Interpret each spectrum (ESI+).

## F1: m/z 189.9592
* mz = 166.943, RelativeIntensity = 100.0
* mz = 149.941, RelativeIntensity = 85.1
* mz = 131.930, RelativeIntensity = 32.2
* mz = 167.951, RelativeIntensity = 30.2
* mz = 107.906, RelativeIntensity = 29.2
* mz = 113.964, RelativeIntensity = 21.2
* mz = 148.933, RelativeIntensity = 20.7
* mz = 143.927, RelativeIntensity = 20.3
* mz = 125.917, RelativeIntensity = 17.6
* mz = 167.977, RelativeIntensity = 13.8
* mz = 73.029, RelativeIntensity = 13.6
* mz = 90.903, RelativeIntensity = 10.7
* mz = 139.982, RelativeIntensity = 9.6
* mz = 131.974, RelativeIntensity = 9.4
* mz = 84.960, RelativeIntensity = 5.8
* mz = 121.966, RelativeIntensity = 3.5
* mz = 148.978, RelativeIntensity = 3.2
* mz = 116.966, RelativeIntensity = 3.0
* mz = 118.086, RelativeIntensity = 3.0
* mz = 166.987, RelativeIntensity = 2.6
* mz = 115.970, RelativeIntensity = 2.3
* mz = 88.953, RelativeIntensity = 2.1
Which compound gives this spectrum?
Reads as inorganic or metal-containing ion. tR 8.7 min.

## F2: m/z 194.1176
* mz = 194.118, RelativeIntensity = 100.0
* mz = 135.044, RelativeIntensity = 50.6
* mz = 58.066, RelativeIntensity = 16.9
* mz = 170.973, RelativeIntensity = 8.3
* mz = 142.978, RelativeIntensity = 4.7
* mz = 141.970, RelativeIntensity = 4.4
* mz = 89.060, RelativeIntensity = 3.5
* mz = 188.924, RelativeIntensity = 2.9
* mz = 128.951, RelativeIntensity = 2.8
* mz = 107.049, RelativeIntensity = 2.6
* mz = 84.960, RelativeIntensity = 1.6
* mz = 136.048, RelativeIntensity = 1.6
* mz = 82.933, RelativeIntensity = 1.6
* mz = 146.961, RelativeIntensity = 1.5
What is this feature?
Composition C11H16NO2+; not identified further. A better scan would help confirm this. tR 8.7 min.
Chance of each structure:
  4-[2-(methylamino)propyl]benzoic acid, CNC(C)Cc1ccc(C(=O)O)cc1 as [M+H]+, p=0.05
  3,4-Methylenedioxy-N-methylamphetamine (MDMA), CNC(C)Cc1ccc2c(c1)OCO2 as [M+H]+, p=0.05
  (4-carboxyphenyl)methyl-trimethylazanium, C[N+](C)(C)Cc1ccc(C(=O)O)cc1 as [M]+, p=0.05
  other, p=0.85
Peaks:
  58.066 C3H8N+
  107.049 C7H7O+ (C4H9NO lost)
  135.044 C8H7O2+ (C3H9N lost)
  194.118 C11H16NO2+ (precursor)

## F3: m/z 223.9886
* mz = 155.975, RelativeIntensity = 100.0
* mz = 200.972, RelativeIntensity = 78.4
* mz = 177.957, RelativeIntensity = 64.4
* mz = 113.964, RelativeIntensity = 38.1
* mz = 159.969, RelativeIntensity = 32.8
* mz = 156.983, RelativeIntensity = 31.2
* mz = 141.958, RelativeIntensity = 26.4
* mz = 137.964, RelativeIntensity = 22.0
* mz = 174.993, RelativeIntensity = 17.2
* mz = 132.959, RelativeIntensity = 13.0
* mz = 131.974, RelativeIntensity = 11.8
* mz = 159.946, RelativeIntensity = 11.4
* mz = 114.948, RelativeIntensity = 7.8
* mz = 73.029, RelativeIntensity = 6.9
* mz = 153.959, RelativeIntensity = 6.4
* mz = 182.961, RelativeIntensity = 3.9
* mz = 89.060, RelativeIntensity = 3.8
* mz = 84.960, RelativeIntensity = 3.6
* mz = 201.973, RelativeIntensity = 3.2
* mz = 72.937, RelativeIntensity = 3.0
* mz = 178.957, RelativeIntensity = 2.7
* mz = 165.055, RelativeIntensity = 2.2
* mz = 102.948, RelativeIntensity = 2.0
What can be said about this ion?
Reads as inorganic or metal-containing ion. tR 8.7 min.

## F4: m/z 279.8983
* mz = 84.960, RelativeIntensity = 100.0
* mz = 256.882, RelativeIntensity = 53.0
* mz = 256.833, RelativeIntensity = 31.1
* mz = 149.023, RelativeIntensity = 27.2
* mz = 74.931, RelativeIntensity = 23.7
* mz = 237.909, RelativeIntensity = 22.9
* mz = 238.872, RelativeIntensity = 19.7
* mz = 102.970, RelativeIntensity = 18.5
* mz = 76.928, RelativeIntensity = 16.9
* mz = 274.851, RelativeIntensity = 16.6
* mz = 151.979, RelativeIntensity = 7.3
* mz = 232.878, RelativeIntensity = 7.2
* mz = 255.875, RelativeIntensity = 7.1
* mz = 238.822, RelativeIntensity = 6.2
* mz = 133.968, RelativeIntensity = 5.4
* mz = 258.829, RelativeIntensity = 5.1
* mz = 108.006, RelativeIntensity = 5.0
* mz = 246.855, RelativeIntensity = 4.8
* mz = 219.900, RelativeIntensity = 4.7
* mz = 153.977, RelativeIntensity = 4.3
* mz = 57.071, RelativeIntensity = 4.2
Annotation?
Reads as inorganic or metal-containing ion. tR 8.7 min.

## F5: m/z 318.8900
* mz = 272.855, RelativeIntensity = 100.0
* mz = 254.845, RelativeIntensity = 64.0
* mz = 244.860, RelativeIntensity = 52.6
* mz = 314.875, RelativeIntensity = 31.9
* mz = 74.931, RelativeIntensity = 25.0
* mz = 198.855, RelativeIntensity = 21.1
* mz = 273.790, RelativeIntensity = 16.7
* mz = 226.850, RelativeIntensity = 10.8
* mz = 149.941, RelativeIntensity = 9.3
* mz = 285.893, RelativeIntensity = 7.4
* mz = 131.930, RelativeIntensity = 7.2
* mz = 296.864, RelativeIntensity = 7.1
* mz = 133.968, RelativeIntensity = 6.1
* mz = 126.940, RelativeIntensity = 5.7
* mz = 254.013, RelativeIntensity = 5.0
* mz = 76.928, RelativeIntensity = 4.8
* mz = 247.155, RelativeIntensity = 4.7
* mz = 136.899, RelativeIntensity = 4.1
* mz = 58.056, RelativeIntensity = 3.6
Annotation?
Reads as inorganic or metal-containing ion. tR 8.7 min.

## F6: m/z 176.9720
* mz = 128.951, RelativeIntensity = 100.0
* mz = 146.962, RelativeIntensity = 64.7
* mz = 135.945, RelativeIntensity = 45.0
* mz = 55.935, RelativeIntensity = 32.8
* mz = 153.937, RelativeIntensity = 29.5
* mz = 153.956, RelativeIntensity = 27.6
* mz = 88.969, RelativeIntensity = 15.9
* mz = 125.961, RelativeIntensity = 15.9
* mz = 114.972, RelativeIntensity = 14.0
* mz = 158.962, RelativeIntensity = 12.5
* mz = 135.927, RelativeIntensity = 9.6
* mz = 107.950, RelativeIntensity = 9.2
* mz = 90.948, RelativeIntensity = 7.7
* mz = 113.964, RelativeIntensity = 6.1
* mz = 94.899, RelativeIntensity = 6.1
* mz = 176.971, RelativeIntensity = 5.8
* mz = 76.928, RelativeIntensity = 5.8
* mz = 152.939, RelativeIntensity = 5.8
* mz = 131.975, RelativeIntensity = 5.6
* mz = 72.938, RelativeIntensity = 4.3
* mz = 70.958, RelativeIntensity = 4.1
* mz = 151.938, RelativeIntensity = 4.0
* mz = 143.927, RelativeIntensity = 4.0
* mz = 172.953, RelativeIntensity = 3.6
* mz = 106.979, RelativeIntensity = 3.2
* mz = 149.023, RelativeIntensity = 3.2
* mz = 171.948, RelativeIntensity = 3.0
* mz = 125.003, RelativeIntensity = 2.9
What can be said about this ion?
Reads as inorganic or metal-containing ion. tR 8.7 min.

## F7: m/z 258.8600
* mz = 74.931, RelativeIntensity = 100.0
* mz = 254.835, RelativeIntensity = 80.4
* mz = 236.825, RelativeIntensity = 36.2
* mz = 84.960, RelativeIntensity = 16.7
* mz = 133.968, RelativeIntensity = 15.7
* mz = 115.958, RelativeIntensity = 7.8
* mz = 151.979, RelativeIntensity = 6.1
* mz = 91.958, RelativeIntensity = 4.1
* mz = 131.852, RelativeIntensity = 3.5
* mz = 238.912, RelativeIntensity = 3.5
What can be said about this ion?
Reads as inorganic or metal-containing ion. tR 8.7 min.

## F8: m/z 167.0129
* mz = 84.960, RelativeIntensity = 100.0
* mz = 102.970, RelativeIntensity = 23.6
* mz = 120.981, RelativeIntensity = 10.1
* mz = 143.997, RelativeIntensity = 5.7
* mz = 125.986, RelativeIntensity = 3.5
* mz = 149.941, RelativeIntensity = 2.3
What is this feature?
Reads as inorganic or metal-containing ion. tR 8.7 min.

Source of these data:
Source given for the study: environmental samples
Acquired on: Q Exactive
Study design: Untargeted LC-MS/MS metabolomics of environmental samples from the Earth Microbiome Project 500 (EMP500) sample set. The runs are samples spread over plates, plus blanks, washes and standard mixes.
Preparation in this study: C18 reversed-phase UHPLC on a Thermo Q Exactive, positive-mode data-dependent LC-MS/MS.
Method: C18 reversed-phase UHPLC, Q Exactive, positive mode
Data set: EMP 500 Metabolomics
Tags: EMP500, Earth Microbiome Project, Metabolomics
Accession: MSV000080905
